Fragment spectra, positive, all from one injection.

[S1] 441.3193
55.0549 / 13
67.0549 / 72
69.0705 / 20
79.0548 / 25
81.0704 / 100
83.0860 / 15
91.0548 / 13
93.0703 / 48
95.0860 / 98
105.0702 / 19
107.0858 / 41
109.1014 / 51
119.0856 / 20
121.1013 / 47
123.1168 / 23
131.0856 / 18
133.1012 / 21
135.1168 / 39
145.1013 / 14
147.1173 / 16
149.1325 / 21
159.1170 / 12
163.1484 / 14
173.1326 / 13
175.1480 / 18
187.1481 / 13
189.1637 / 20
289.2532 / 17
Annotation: By mass alone: 173.1326 C13H17+, 163.1484 C12H19+, 159.1170 C12H15+, 149.1325 C11H17+, 147.1173 C11H15+, 145.1013 C11H13+, 131.0856 C10H11+, 119.0856 C9H11+, 109.1014 C8H13+, 107.0858 C8H11+, 105.0702 C8H9+, 95.0860 C7H11+, 93.0703 C7H9+, 91.0548 C7H7+, 83.0860 C6H11+, 81.0704 C6H9+, 79.0548 C6H7+, 69.0705 C5H9+, 67.0549 C5H7+, 55.0549 C4H7+. Formula: undetermined. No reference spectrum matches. Eluted at 340 s.

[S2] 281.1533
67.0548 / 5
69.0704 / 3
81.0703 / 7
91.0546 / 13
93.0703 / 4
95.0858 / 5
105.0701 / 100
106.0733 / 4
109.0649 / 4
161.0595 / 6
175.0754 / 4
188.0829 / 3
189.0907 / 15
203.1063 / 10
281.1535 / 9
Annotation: By mass alone: 105.0701 C8H9+, 91.0546 C7H7+, 81.0703 C6H9+, 67.0548 C5H7+. Formula: undetermined. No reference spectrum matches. Eluted at 335 s.

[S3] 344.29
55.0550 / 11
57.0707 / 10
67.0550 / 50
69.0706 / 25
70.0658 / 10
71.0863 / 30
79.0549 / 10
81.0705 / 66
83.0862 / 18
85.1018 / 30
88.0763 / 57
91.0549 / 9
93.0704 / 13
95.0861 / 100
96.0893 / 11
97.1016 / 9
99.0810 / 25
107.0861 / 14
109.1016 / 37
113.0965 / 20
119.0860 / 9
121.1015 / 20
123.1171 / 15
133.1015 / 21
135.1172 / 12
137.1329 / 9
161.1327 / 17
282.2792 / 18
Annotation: By mass alone: 137.1329 C10H17+, 119.0860 C9H11+, 113.0965 C7H13O+, 109.1016 C8H13+, 107.0861 C8H11+, 99.0810 C6H11O+, 97.1016 C7H13+, 95.0861 C7H11+, 93.0704 C7H9+, 91.0549 C7H7+, 88.0763 C4H10NO+, 85.1018 C6H13+, 83.0862 C6H11+, 81.0705 C6H9+, 79.0549 C6H7+, 71.0863 C5H11+, 70.0658 C4H8N+, 69.0706 C5H9+, 67.0550 C5H7+, 57.0707 C4H9+, 55.0550 C4H7+. Formula: undetermined. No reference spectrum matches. Eluted at 333 s.

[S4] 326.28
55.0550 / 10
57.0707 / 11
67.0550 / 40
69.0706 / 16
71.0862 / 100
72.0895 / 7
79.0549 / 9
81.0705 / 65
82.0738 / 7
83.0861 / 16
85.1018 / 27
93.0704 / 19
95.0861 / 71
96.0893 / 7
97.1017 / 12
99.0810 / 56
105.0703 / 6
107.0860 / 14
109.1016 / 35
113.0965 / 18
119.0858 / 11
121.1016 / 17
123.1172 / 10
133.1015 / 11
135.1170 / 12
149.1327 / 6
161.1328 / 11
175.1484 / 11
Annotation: By mass alone: 149.1327 C11H17+, 119.0858 C9H11+, 113.0965 C7H13O+, 109.1016 C8H13+, 107.0860 C8H11+, 105.0703 C8H9+, 99.0810 C6H11O+, 97.1017 C7H13+, 95.0861 C7H11+, 93.0704 C7H9+, 85.1018 C6H13+, 83.0861 C6H11+, 81.0705 C6H9+, 79.0549 C6H7+, 71.0862 C5H11+, 69.0706 C5H9+, 67.0550 C5H7+, 57.0707 C4H9+, 55.0550 C4H7+. Formula: undetermined. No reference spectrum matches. Eluted at 332 s.

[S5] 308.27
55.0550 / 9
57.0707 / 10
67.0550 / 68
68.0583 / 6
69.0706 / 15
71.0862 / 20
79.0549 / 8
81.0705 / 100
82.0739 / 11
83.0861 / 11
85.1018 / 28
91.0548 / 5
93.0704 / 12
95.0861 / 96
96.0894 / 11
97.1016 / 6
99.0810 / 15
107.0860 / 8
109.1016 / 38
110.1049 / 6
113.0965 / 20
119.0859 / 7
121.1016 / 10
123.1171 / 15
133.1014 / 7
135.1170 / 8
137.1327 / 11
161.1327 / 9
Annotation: By mass alone: 161.1327 C12H17+, 137.1327 C10H17+, 119.0859 C9H11+, 113.0965 C7H13O+, 109.1016 C8H13+, 107.0860 C8H11+, 99.0810 C6H11O+, 97.1016 C7H13+, 95.0861 C7H11+, 93.0704 C7H9+, 85.1018 C6H13+, 83.0861 C6H11+, 81.0705 C6H9+, 79.0549 C6H7+, 71.0862 C5H11+, 69.0706 C5H9+, 67.0550 C5H7+, 57.0707 C4H9+, 55.0550 C4H7+. Formula: undetermined. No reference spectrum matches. Eluted at 332 s.

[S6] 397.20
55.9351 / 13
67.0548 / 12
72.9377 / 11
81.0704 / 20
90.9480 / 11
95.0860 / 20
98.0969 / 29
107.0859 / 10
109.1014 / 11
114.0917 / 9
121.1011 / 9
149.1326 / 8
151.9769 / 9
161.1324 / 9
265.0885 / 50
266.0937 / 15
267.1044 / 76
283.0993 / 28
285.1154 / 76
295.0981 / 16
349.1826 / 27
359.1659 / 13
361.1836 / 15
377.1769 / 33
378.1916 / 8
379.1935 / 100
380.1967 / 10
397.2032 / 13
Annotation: By mass alone: 161.1324 C12H17+, 149.1326 C11H17+, 114.0917 C6H12NO+, 109.1014 C8H13+, 107.0859 C8H11+, 98.0969 C6H12N+, 95.0860 C7H11+, 81.0704 C6H9+, 67.0548 C5H7+. Formula: undetermined. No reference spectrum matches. Eluted at 333 s.

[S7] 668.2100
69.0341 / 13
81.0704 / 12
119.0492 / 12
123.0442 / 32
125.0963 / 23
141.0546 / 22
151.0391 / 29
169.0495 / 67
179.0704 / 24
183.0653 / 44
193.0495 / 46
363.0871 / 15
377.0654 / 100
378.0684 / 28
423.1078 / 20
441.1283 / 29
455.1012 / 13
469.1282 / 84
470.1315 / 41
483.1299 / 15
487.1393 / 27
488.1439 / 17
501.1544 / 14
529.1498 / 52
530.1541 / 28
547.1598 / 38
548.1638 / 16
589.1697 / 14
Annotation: By mass alone: 125.0963 C8H13O+, 123.0442 C7H7O2+, 81.0704 C6H9+, 69.0341 C4H5O+. Formula: undetermined. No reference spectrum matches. Eluted at 340 s.

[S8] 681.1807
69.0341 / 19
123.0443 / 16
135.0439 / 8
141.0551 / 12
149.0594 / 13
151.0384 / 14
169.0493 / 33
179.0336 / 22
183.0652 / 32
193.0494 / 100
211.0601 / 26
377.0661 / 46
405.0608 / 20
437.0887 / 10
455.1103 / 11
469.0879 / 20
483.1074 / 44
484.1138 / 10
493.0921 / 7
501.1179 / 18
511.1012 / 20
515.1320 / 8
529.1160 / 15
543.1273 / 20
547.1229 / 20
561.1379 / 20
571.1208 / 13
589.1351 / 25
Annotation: By mass alone: 141.0551 C7H9O3+, 123.0443 C7H7O2+, 69.0341 C4H5O+. Formula: undetermined. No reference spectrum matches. Eluted at 338 s.

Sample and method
Species: Euphorbiaceae
Instrument: Q-Exactive Plus
Preparation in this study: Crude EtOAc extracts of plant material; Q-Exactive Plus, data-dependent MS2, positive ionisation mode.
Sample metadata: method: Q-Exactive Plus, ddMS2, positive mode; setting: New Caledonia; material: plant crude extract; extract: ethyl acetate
Dataset: New Caledonian Euphorbiaceae part1
